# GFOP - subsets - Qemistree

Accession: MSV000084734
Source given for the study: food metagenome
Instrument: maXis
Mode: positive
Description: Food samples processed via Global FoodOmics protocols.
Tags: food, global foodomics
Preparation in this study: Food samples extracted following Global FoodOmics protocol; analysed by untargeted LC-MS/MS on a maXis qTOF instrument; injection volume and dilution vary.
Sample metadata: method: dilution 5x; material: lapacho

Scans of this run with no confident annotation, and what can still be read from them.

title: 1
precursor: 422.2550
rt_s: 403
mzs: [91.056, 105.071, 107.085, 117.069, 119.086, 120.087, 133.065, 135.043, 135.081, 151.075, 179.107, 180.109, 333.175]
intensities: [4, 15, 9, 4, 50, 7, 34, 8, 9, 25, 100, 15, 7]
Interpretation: Low-mass fragments fit 135.081 C9H11O+, 119.086 C9H11+, 107.085 C8H11+. No formula scored well. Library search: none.

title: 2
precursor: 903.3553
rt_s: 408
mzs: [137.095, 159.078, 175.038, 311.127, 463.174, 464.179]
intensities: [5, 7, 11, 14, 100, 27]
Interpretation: Tentative composition C50H56NaO14+.
Peak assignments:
  311.127 = C19H19O4+
  159.078 = C9H12NaO+
  137.095 = C9H13O+

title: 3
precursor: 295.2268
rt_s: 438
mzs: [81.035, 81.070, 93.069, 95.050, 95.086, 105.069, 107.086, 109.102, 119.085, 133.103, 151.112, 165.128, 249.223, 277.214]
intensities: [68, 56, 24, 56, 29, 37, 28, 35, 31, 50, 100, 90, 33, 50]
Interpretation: Composition C18H31O3+; not identified further. A better scan would help confirm this.
Peak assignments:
  165.128 = C11H17O+ loss of C7H14O2
  151.112 = C10H15O+ loss of C8H16O2
  119.085 = C9H11+ loss of C9H20O3
  107.086 = C8H11+ loss of C10H20O3
  105.069 = C8H9+ loss of C10H22O3
  95.086 = C7H11+
  95.050 = C6H7O+
  93.069 = C7H9+
  81.070 = C6H9+

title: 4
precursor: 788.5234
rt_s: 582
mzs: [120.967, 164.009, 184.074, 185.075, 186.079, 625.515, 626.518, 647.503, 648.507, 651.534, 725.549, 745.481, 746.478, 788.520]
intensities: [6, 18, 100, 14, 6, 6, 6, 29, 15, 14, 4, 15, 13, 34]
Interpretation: Tentative composition C43H76NNaO8P+.
Peak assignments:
  788.520 = precursor
  745.481 = C41H71NaO8P+ loss of C2H5N
  651.534 = C41H72NaO4+ loss of C2H4NO4P
  648.507 = C37H72NNaO4P+ loss of C6H4O4

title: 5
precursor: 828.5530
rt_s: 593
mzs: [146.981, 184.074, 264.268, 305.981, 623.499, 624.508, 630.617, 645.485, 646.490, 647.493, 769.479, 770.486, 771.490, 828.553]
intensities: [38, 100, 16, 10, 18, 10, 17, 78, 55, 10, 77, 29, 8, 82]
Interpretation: Tentative composition C46H80NNaO8P+.
Peak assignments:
  828.553 = precursor
  769.479 = C43H71NaO8P+ loss of C3H9N
  624.508 = C35H72NNaO4P+
  264.268 = C18H34N+
  146.981 = C2H5NaO4P+

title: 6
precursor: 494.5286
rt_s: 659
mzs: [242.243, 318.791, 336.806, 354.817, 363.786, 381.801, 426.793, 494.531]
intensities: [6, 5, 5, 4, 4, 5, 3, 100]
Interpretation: Likely inorganic or metal-containing ion.
